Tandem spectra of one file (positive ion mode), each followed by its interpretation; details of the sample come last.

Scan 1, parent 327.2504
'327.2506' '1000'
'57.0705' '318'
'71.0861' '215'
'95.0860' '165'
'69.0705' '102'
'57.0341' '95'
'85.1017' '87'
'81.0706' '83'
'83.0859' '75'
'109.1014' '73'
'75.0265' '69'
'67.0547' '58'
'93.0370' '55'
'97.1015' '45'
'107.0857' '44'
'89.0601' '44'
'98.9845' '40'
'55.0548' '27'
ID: Small ions: 95.0860 C7H11+, 85.1017 C6H13+, 71.0861 C5H11+. Observed at 380 s.

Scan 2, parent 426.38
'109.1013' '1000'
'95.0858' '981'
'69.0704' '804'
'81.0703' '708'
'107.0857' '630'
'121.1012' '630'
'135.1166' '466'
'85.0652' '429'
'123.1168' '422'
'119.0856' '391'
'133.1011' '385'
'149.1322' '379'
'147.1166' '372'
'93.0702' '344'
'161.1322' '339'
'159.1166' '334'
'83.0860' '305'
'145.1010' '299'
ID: Tentative composition C30H49O+. What was isolated is the M+1 isotope of that ion. (p = 0.78). Observed at 381 s.

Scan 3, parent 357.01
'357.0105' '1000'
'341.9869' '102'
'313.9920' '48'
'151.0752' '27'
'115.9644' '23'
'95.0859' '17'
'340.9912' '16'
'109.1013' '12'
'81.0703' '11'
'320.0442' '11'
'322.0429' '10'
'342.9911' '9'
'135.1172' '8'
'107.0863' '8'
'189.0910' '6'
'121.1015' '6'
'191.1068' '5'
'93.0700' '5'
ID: Small ions: 109.1013 C8H13+, 95.0859 C7H11+, 81.0703 C6H9+. Observed at 381 s.

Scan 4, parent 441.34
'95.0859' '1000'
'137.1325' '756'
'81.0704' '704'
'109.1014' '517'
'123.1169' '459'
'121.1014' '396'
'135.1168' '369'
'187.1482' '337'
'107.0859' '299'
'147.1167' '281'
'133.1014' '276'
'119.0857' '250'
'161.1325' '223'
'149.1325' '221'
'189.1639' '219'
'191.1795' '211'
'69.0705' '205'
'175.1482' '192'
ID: Small ions: 137.1325 C10H17+, 95.0859 C7H11+, 81.0704 C6H9+. Observed at 382 s.

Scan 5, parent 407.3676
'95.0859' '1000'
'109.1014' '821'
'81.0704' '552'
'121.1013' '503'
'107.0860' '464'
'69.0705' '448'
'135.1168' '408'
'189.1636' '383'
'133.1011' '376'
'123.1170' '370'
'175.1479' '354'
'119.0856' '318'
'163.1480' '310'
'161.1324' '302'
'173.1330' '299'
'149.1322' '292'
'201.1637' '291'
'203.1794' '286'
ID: Small ions: 109.1014 C8H13+, 95.0859 C7H11+, 81.0704 C6H9+. Observed at 382 s.

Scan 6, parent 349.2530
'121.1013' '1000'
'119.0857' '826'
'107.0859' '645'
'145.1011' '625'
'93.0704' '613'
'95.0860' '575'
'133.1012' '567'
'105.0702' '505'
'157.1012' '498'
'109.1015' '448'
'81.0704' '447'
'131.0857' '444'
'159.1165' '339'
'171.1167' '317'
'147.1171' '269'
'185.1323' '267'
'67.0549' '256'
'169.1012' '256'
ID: Small ions: 145.1011 C11H13+, 119.0857 C9H11+, 107.0859 C8H11+. Observed at 382 s.

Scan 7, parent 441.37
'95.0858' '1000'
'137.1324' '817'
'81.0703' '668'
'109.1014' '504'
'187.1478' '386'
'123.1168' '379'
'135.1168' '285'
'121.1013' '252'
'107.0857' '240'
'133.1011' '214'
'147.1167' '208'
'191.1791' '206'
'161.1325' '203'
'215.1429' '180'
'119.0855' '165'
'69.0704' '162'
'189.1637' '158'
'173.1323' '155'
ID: Small ions: 137.1324 C10H17+, 95.0858 C7H11+, 81.0703 C6H9+. Observed at 382 s.

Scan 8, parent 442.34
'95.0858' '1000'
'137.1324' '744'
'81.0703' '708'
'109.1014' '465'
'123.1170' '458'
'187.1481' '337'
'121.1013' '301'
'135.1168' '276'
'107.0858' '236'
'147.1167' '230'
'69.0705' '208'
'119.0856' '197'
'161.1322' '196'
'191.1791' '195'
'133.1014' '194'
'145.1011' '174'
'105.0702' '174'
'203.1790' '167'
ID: C29H45O3+; most likely C29H44O3 as [M+H]+. No structure assigned. What was isolated is the M+1 isotope of that ion. (p = 0.76). Observed at 383 s.

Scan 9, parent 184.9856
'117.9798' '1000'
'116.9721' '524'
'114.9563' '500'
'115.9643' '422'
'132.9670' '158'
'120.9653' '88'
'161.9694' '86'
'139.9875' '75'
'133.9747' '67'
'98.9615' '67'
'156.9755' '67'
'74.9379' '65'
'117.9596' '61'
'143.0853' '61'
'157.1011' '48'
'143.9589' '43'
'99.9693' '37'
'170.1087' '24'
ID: Reads as inorganic or metal-containing ion. (p = 0.80). Observed at 386 s.

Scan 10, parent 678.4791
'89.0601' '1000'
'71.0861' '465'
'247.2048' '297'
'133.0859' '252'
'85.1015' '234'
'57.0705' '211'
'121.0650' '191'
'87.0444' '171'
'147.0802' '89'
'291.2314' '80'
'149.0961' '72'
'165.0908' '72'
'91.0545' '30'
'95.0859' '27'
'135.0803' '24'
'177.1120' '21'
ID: Small ions: 89.0601 C4H9O2+, 85.1015 C6H13+, 71.0861 C5H11+. Commonly read as 89.0601 (polyethylene glycol unit), though other structures fit. Observed at 386 s.

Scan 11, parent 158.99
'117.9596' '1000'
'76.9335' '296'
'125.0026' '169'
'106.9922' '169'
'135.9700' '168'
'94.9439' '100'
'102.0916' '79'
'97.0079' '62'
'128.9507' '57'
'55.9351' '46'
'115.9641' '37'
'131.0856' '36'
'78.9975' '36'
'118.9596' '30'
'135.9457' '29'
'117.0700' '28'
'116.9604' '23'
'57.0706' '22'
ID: Reads as inorganic or metal-containing ion. (p = 0.80). Observed at 388 s.

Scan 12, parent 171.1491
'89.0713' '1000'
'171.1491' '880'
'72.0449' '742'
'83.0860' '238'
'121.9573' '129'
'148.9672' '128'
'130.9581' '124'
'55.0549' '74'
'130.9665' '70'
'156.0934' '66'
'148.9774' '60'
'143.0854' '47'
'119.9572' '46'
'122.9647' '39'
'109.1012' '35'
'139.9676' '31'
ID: Small ions: 89.0713 C3H9N2O+, 83.0860 C6H11+, 72.0449 C3H6NO+. Observed at 389 s.

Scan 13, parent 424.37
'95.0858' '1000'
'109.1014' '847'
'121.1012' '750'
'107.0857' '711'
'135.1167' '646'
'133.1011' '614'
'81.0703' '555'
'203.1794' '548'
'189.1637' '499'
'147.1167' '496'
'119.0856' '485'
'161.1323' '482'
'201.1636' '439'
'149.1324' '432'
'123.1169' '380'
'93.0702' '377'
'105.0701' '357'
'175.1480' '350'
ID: Small ions: 109.1014 C8H13+, 107.0857 C8H11+, 95.0858 C7H11+. Observed at 390 s.

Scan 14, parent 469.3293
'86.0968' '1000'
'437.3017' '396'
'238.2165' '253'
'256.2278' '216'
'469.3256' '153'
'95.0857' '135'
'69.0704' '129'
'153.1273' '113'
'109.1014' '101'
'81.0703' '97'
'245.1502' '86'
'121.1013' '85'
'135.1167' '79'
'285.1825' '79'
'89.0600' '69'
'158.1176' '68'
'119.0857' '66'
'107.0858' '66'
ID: Small ions: 95.0857 C7H11+, 86.0968 C5H12N+, 69.0704 C5H9+. Commonly read as 86.0968 (leucine or isoleucine immonium), though other structures fit. Observed at 390 s.

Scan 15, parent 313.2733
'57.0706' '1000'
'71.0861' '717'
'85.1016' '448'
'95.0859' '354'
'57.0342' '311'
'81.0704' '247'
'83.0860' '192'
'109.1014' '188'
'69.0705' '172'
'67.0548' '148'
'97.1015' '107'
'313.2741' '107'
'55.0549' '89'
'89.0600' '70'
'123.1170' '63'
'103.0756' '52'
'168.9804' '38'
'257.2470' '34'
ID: Small ions: 95.0859 C7H11+, 85.1016 C6H13+, 71.0861 C5H11+. Observed at 391 s.

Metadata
Species: Euphorbiaceae
Instrument: Q-Exactive Plus
Preparation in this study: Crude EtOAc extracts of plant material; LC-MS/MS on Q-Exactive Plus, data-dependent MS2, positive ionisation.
Setting: New Caledonia
Extract: ethyl acetate
Method: Q-Exactive Plus, ddMS2, positive mode
Material: plant crude extract
Study: New Caledonian Euphorbiaceae part2
